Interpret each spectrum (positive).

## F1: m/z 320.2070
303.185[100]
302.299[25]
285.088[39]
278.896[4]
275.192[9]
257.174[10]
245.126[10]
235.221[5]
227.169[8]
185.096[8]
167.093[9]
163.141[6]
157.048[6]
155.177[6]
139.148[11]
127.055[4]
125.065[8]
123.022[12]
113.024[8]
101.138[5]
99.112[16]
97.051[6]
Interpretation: Ion formula probably C15H30NO6+. Another ion of the same compound would help confirm this. Eluted at 4.7 min.

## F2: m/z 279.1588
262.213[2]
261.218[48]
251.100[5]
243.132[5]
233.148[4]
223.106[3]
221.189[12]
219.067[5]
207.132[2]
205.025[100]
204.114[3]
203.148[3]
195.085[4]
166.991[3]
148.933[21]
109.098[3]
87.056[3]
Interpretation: Ion formula C16H23O4+; adduct and structure open. A better scan would help confirm this. Much of the strong signal is not assigned to this ion. Eluted at 4.7 min.

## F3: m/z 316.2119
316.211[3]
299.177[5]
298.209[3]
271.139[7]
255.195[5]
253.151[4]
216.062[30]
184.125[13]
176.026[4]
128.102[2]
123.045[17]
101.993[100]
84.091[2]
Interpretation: Ion formula C16H30NO5+; adduct and structure open. A better scan would help confirm this. Much of the strong signal is not assigned to this ion. Eluted at 4.7 min.

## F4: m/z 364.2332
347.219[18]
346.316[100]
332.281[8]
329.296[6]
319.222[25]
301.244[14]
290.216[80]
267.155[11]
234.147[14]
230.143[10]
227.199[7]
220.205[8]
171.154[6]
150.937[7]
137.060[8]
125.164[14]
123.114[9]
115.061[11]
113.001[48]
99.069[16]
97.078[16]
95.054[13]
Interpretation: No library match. No formula scored well. Low-mass fragments fit 137.060 C8H9O2+. Eluted at 4.8 min.

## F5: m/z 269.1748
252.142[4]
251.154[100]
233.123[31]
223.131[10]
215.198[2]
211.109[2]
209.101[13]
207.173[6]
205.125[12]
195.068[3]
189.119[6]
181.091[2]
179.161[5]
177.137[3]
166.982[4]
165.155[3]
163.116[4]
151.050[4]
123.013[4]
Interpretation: Ion formula C15H25O4+; adduct and structure open. A better scan would help confirm this. Much of the strong signal is not assigned to this ion. Eluted at 4.9 min.

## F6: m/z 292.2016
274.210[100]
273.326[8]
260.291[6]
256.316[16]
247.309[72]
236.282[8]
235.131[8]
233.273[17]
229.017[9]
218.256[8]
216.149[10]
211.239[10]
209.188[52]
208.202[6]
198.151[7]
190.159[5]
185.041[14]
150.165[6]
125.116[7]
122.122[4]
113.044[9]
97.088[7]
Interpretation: Ion formula probably C16H26N3O2+. A better scan would help confirm this. Much of the strong signal is not assigned to this ion. Eluted at 4.9 min.

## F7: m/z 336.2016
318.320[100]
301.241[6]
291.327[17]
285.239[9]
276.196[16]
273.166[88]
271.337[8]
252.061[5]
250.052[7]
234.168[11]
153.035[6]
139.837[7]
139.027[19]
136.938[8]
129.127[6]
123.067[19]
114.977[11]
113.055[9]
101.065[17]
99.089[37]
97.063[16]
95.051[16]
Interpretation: Ion formula probably C15H30NO7+. The call may need more than this one scan. Much of the strong signal is not assigned to this ion. Eluted at 5.0 min.

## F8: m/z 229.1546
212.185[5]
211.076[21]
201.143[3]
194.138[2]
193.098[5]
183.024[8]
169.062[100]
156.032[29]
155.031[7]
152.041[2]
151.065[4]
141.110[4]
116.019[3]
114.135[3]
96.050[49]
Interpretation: Ion formula probably C11H21N2O3+. A better scan would help confirm this. Much of the strong signal is not assigned to this ion. Eluted at 5.0 min.

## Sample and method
Sample origin: Homo sapiens
Mass spectrometer: LTQ Orbitrap Velos
Treatment: mock infection (no virus)
Material: primary lung fibroblasts
Time: 48 h
Method: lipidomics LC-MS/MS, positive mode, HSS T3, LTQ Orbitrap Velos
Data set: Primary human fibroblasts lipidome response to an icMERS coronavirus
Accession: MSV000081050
